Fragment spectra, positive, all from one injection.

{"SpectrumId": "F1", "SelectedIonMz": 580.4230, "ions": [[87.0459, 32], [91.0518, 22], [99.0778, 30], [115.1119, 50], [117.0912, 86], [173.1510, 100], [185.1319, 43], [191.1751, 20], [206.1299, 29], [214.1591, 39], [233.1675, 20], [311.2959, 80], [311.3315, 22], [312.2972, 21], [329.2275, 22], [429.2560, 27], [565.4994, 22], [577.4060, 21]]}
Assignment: Fragments with one fitting formula: 117.0912 C6H13O2+, 115.1119 C7H15O+. No confident formula. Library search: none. RT 512 s.

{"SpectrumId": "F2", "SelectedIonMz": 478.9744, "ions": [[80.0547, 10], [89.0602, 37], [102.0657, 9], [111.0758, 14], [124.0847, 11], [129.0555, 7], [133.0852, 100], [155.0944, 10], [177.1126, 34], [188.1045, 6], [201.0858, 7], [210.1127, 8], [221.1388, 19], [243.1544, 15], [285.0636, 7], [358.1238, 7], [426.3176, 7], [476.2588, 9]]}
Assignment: Fragments with one fitting formula: 102.0657 C3H8N3O+, 89.0602 C4H9O2+. Commonly read as 89.0602 (polyethylene glycol unit), though other structures fit. No confident formula. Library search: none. RT 222 s.

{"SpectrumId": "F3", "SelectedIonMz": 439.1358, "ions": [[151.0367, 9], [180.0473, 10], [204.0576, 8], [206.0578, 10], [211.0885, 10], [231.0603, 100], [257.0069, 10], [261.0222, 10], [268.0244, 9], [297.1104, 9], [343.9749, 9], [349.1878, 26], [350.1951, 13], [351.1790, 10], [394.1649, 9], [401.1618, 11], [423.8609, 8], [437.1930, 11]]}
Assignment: Best ion formula, uncertain: C22H24NaO8+. Some main peaks are unassigned, so the spectrum may be mixed. RT 133 s.

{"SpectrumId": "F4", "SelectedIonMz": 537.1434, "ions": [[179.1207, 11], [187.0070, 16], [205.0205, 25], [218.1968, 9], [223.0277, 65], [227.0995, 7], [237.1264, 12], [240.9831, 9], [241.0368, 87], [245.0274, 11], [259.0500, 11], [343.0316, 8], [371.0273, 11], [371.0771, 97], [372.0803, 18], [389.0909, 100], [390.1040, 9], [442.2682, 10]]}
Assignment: No confident formula. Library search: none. RT 157 s.

{"SpectrumId": "F5", "SelectedIonMz": 514.2799, "ions": [[87.0446, 20, "C4H7O2+"], [123.0103, 14], [188.0776, 11], [199.1570, 12], [210.1321, 15, "C8H20NO5+"], [222.1470, 13], [245.1505, 20], [246.1514, 15], [307.2400, 14, "C23H31+"], [317.2248, 17, "C24H29+ loss of C5H11NO7"], [318.2348, 18, "C24H30+•"], [336.2390, 11], [460.2484, 41, "C29H34NO4+ loss of 3 H2O"], [478.2629, 14], [480.2768, 13], [496.2703, 100, "C29H38NO6+ loss of H2O"], [497.2737, 15], [514.2814, 72, "C29H40NO7+ precursor"]]}
Assignment: Best ion formula, uncertain: C29H40NO7+. Estimated probability 0.59. RT 213 s.

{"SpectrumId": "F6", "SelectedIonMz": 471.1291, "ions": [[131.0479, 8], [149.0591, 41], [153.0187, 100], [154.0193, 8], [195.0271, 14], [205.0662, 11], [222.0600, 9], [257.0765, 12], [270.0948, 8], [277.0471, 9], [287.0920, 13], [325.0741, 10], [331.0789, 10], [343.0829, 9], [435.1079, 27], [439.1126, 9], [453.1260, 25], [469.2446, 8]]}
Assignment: Neutral losses: 2 H2O to 435.1079. No confident formula. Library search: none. RT 186 s.

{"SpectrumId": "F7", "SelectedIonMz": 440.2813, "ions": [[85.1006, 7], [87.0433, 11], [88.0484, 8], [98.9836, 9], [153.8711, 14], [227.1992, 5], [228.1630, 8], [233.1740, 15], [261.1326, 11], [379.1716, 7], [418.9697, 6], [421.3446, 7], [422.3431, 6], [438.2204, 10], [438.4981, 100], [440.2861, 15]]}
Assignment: Fragments with one fitting formula: 87.0433 C4H7O2+, 85.1006 C6H13+. No confident formula. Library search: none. RT 564 s.

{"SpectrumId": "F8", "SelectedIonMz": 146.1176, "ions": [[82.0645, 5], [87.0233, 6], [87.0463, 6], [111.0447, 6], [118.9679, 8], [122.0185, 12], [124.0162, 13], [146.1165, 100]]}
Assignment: Ion formula C7H16NO2+; adduct and structure open. RT 32 s.

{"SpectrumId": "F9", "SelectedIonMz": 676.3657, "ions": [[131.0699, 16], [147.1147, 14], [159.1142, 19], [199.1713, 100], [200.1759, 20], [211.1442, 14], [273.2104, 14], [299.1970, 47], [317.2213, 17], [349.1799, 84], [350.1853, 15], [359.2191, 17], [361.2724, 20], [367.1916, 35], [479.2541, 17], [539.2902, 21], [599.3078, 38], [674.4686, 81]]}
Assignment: No confident formula. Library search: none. RT 341 s.

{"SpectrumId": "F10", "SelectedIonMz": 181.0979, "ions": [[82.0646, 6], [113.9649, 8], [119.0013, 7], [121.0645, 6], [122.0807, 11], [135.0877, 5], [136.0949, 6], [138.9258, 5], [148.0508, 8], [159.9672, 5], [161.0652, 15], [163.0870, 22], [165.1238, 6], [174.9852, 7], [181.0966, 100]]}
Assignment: Best ion formula, uncertain: C9H13N2O2+. This spectrum alone may not be enough to confirm it. RT 138 s.

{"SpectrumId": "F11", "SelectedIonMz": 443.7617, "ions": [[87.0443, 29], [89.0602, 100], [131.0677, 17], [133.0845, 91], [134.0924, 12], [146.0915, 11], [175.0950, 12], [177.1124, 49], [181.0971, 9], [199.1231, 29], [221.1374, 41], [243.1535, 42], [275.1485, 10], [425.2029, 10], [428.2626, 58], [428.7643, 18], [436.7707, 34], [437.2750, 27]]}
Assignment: Fragments with one fitting formula: 146.0915 C5H12N3O2+, 89.0602 C4H9O2+, 87.0443 C4H7O2+. Commonly read as 89.0602 (polyethylene glycol unit), though other structures fit. No confident formula. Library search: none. RT 197 s.

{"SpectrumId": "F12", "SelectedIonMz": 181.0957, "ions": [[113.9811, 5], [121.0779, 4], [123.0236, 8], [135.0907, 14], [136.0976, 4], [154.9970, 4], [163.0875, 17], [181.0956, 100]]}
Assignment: Neutral losses: CH2O2 to 135.0907. Fragments with one fitting formula: 136.0976 C5H14NO3+, 135.0907 C8H11N2+. No confident formula. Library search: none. RT 137 s.

{"SpectrumId": "F13", "SelectedIonMz": 363.2179, "ions": [[80.0556, 23], [87.0457, 12], [89.0597, 100], [102.0686, 28], [113.0585, 8, "C6H9O2+"], [133.0849, 71], [155.1000, 40], [173.0986, 9], [177.1117, 58], [183.1261, 9], [199.1226, 31], [208.1371, 9], [221.1338, 15], [265.1617, 8], [345.1993, 10], [347.1965, 10], [361.1124, 10], [363.2164, 45, "C21H31O5+ precursor"]]}
Assignment: Best ion formula, uncertain: C21H31O5+. Estimated probability 0.59. RT 186 s.

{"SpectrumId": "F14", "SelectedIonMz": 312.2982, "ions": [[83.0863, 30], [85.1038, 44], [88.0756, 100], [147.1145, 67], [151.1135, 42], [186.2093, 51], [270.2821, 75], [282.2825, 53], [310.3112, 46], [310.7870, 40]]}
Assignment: Best ion formula, uncertain: C20H39O2+. What was isolated is the M+1 isotope of that ion. RT 480 s.

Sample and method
Organism or sample type: Homo sapiens
MS platform: maXis impact HD
This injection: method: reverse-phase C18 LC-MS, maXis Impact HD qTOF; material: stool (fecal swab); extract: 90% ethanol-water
Study: American Gut Phase 1 - Metabolomics
